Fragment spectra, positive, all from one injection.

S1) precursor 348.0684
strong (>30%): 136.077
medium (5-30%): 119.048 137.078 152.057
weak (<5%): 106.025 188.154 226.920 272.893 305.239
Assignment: Unassigned. Elutes at 1.3 min. Collision energy 15.

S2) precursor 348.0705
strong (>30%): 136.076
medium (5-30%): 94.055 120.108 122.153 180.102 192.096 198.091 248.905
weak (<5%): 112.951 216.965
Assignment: No confident match or formula. Elutes at 1.4 min. Collision energy 15.

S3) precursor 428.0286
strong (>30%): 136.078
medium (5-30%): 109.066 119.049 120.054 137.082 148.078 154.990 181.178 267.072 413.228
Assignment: Composition C10H15N5O10PS+; not identified further. A better scan would help confirm this. Elutes at 1.1 min. Collision energy 15.

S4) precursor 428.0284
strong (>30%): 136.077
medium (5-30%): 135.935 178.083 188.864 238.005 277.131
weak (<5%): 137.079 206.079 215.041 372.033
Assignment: Composition C10H15N5O10PS+; not identified further. A better scan would help confirm this. Elutes at 1.2 min. Collision energy 15.

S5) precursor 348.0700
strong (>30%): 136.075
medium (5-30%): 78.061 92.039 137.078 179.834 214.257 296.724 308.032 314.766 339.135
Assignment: Unassigned. Elutes at 1.4 min. Collision energy 15.

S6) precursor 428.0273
strong (>30%): 136.076
medium (5-30%): 109.926 299.956 347.904 390.935
weak (<5%): 119.044 [C3H7N2O3+] 137.079 216.037 375.910 404.872
Assignment: Ion C10H15N5O10PS+, likely [M+H]+ of C10H14N5O10PS; structure open. Likely class: Purine nucleotides. A better scan would help confirm this. Elutes at 1.2 min. Collision energy 15.
Possible structures for C10H14N5O10PS [M+H]+ (probability): Adenosine 5'-phosphosulfate, Nc1ncnc2c1ncn2C1OC(COP(=O)(O)OS(=O)(=O)O)C(O)C1O 20% | something else 80%

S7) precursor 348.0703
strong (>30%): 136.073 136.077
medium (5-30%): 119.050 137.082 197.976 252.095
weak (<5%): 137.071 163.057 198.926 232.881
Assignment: No annotation. Elutes at 1.3 min. Collision energy 15.

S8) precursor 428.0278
strong (>30%): 136.076
medium (5-30%): 171.030 179.936 214.081 [C8H12N3O4+] 222.107 267.328 304.854 348.071 [C10H15N5O7P+ (SO3 lost)] 384.934
weak (<5%): 137.079
Assignment: Ion C10H15N5O10PS+, likely [M+H]+ of C10H14N5O10PS; structure open. A better scan would help confirm this. Elutes at 1.1 min. Collision energy 15.
Possible structures for C10H14N5O10PS [M+H]+ (probability): Adenosine 5'-phosphosulfate, Nc1ncnc2c1ncn2C1OC(COP(=O)(O)OS(=O)(=O)O)C(O)C1O 20% | something else 80%

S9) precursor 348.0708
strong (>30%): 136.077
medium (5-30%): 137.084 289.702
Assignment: Candidate ion formulas, none certain: C16H14NO8+, score 0.69; C13H18NO8S+, score 0.08. Elutes at 1.4 min. Collision energy 15.

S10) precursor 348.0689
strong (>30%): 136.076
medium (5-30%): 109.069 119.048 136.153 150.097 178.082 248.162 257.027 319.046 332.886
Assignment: No confident match or formula. Elutes at 1.4 min. Collision energy 15.

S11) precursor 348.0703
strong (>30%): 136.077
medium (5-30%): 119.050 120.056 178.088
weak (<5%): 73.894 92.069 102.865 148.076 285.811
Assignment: Not annotated. Elutes at 1.3 min. Collision energy 15.

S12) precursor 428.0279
strong (>30%): 136.076
medium (5-30%): 137.079 234.101 280.085 [C7H14N5O7+] 340.093
weak (<5%): 315.239 349.098 372.733
Assignment: Ion C10H15N5O10PS+, likely [M+H]+ of C10H14N5O10PS; structure open. A better scan would help confirm this. Elutes at 1.2 min. Collision energy 15.
Possible structures for C10H14N5O10PS [M+H]+ (probability): Adenosine 5'-phosphosulfate, Nc1ncnc2c1ncn2C1OC(COP(=O)(O)OS(=O)(=O)O)C(O)C1O 20% | something else 80%

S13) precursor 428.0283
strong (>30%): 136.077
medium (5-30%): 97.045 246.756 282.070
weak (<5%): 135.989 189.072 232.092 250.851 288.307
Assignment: Composition C10H15N5O10PS+; not identified further. A better scan would help confirm this. Elutes at 1.1 min. Collision energy 15.

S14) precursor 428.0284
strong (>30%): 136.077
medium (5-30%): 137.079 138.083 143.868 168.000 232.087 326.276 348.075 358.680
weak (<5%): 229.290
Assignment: Composition C10H15N5O10PS+; not identified further. A better scan would help confirm this. Elutes at 1.1 min. Collision energy 15.

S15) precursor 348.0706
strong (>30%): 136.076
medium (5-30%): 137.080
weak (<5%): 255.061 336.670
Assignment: Candidate ion formulas, none certain: C16H14NO8+, score 0.73. Elutes at 1.2 min. Collision energy 15.

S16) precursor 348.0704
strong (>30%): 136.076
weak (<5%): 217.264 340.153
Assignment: Unassigned. Elutes at 1.2 min. Collision energy 15.

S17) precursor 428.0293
strong (>30%): 136.076
medium (5-30%): 119.051 140.908 145.919 200.111 [C7H14N5O2+] 204.136 330.061 [C10H13N5O6P+ (H2O4S lost)]
weak (<5%): 96.877 137.079 350.073
Assignment: Ion C10H15N5O10PS+, likely [M+H]+ of C10H14N5O10PS; structure open. Likely class: Purine nucleotides. A better scan would help confirm this. Elutes at 1.1 min. Collision energy 15.
Possible structures for C10H14N5O10PS [M+H]+ (probability): Adenosine 5'-phosphosulfate, Nc1ncnc2c1ncn2C1OC(COP(=O)(O)OS(=O)(=O)O)C(O)C1O 20% | something else 80%

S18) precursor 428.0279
strong (>30%): 136.076
medium (5-30%): 119.049 122.836 137.080 220.185 224.848 242.778 287.962 308.040 348.060 [C10H14N5O7S+ (HPO3 lost)]
Assignment: Ion C10H15N5O10PS+, likely [M+H]+ of C10H14N5O10PS; structure open. Likely class: Purine nucleotides. A better scan would help confirm this. Elutes at 1.2 min. Collision energy 15.
Possible structures for C10H14N5O10PS [M+H]+ (probability): Adenosine 5'-phosphosulfate, Nc1ncnc2c1ncn2C1OC(COP(=O)(O)OS(=O)(=O)O)C(O)C1O 20% | something else 80%

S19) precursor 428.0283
strong (>30%): 136.076
medium (5-30%): 119.051 [C5H11OS+] 132.069 302.120 348.075 428.027 [C10H15N5O10PS+ precursor]
weak (<5%): 97.043 137.077 149.975 402.799
Assignment: Ion C10H15N5O10PS+, likely [M+H]+ of C10H14N5O10PS; structure open. A better scan would help confirm this. Elutes at 1.1 min. Collision energy 15.
Possible structures for C10H14N5O10PS [M+H]+ (probability): Adenosine 5'-phosphosulfate, Nc1ncnc2c1ncn2C1OC(COP(=O)(O)OS(=O)(=O)O)C(O)C1O 20% | something else 80%

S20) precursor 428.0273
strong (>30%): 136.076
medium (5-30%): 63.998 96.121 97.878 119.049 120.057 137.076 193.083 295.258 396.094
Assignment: Ion C10H15N5O10PS+, likely [M+H]+ of C10H14N5O10PS; structure open. Likely class: Purine nucleotides. A better scan would help confirm this. Elutes at 1.1 min. Collision energy 15.
Possible structures for C10H14N5O10PS [M+H]+ (probability): Adenosine 5'-phosphosulfate, Nc1ncnc2c1ncn2C1OC(COP(=O)(O)OS(=O)(=O)O)C(O)C1O 20% | something else 80%

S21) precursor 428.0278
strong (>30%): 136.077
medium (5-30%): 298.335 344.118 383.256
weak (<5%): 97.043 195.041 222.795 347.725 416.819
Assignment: Ion C10H15N5O10PS+, likely [M+H]+ of C10H14N5O10PS; structure open. A better scan would help confirm this. Elutes at 1.1 min. Collision energy 15.
Possible structures for C10H14N5O10PS [M+H]+ (probability): Adenosine 5'-phosphosulfate, Nc1ncnc2c1ncn2C1OC(COP(=O)(O)OS(=O)(=O)O)C(O)C1O 20% | something else 80%

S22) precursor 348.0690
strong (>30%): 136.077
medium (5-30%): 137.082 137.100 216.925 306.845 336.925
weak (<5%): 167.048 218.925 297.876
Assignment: Candidate ion formulas, none certain: C11H19KNO9+, score 0.28. Elutes at 1.4 min. Collision energy 15.

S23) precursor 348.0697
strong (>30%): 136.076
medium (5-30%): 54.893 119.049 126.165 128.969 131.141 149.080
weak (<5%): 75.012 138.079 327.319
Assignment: Candidate ion formulas, none certain: C10H23NO6PS2+, score 0.10. Elutes at 1.3 min. Collision energy 15.

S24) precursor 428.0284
strong (>30%): 136.077 348.068 [C10H15N5O7P+ (SO3 lost)]
medium (5-30%): 119.071 [C5H11O3+] 215.845 232.096 233.962 400.771
weak (<5%): 132.038 [C3H6N3O3+]
Assignment: Ion C10H15N5O10PS+, likely [M+H]+ of C10H14N5O10PS; structure open. A better scan would help confirm this. Elutes at 1.2 min. Collision energy 15.
Possible structures for C10H14N5O10PS [M+H]+ (probability): Adenosine 5'-phosphosulfate, Nc1ncnc2c1ncn2C1OC(COP(=O)(O)OS(=O)(=O)O)C(O)C1O 20% | something else 80%

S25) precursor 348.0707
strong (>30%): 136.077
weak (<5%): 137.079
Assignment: Candidate ion formulas, none certain: C13H18NO8S+, score 0.10. Elutes at 1.3 min. Collision energy 15.

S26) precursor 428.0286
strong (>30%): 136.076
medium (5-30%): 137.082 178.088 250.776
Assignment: Ion C10H15N5O10PS+, likely [M+H]+ of C10H14N5O10PS; structure open. A better scan would help confirm this. Elutes at 1.1 min. Collision energy 15.
Possible structures for C10H14N5O10PS [M+H]+ (probability): Adenosine 5'-phosphosulfate, Nc1ncnc2c1ncn2C1OC(COP(=O)(O)OS(=O)(=O)O)C(O)C1O 20% | something else 80%

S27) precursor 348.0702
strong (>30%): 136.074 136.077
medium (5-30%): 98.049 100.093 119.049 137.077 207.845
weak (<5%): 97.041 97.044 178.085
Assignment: Unassigned. Elutes at 1.2 min. Collision energy 15.

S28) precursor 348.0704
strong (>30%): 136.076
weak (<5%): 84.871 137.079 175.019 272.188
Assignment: Candidate ion formulas, none certain: C16H14NO8+, score 0.81. Elutes at 1.2 min. Collision energy 15.

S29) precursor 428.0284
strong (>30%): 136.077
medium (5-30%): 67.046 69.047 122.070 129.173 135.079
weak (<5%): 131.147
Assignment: Composition C10H15N5O10PS+; not identified further. A better scan would help confirm this. Elutes at 1.1 min. Collision energy 15.

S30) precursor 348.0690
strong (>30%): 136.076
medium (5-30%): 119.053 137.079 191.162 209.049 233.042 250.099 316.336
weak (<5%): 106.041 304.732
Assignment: Candidate ion formulas, none certain: C10H23NO6PS2+, score 0.21. Elutes at 1.4 min. Collision energy 15.

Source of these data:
Acquired on: Waters SYNAPT G2-S
